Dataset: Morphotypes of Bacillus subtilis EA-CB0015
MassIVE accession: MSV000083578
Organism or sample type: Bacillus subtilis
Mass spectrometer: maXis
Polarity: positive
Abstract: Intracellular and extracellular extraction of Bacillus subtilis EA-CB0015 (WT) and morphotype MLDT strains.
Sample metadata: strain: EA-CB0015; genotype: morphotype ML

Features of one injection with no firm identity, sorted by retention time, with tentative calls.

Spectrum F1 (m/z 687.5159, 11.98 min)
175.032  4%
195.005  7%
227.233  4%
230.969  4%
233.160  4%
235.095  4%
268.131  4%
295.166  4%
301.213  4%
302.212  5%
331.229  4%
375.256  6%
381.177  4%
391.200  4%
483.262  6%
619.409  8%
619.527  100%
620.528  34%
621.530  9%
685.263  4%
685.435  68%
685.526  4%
Likely inorganic or metal-containing ion. (p = 0.80)

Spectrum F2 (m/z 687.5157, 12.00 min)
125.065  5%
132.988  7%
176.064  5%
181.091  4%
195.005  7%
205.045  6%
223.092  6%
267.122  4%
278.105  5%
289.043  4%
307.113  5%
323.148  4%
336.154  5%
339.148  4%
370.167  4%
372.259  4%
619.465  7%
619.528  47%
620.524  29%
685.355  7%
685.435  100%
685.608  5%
Likely inorganic or metal-containing ion. This scan alone may not settle the call. (p = 0.77)

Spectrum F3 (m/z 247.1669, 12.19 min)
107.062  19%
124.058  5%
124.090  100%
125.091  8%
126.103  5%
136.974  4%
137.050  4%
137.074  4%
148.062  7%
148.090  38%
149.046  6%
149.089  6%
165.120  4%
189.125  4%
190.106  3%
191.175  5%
Tentative composition C16H23O2+. (p = 0.54)

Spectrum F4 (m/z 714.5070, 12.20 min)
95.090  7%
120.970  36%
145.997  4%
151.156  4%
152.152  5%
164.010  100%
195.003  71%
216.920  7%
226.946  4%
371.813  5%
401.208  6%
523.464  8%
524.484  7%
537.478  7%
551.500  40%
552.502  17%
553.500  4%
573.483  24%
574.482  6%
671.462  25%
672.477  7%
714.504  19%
Fragments: 671.462 C35H69NaO8P+, 195.003 C3H9NaO6P+, 120.970 C2H2O4P+. C37H74NNaO8P+; most likely C37H74NO8P as [M+Na]+. No structure assigned. (p = 0.88)

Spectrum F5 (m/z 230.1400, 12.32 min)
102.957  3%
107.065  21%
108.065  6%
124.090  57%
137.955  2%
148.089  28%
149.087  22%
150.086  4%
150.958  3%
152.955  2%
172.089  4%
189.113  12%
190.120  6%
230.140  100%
The ion is C12H16N5+. This scan alone may not settle the call.

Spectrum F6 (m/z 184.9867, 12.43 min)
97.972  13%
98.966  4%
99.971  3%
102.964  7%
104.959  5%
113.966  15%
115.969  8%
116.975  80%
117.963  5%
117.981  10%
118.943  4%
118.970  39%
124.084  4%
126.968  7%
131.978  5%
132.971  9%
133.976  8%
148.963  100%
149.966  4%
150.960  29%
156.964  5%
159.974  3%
Likely inorganic or metal-containing ion. (p = 0.80)

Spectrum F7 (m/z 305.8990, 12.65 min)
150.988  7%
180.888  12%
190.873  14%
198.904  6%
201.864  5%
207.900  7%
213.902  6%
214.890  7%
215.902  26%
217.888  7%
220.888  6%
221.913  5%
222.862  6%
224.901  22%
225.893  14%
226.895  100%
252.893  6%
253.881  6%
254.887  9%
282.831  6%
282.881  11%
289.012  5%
Likely inorganic or metal-containing ion. This scan alone may not settle the call. (p = 0.78)

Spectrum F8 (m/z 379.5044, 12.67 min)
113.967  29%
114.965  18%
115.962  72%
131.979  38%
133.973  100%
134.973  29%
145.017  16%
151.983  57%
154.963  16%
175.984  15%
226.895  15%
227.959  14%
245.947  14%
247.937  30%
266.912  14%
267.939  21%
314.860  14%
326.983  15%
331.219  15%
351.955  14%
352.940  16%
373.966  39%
Likely inorganic or metal-containing ion. This scan alone may not settle the call. (p = 0.78)

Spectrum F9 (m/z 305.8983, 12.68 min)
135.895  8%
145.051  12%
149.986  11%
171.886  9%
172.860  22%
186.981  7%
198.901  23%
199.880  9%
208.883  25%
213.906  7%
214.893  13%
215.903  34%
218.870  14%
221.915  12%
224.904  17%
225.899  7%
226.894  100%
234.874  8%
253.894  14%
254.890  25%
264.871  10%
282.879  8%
Likely inorganic or metal-containing ion. This scan alone may not settle the call. (p = 0.78)

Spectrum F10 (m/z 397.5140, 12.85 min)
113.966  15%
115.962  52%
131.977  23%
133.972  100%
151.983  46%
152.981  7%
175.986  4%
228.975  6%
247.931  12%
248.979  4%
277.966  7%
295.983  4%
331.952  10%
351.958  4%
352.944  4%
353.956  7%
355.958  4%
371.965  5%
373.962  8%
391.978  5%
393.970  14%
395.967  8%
Likely inorganic or metal-containing ion. (p = 0.80)

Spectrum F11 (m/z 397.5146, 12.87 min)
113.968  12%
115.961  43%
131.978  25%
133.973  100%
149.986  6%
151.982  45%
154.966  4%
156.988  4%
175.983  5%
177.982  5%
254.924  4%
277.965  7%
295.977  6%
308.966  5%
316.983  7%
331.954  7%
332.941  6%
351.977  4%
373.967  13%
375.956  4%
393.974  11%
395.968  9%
Likely inorganic or metal-containing ion. (p = 0.80)
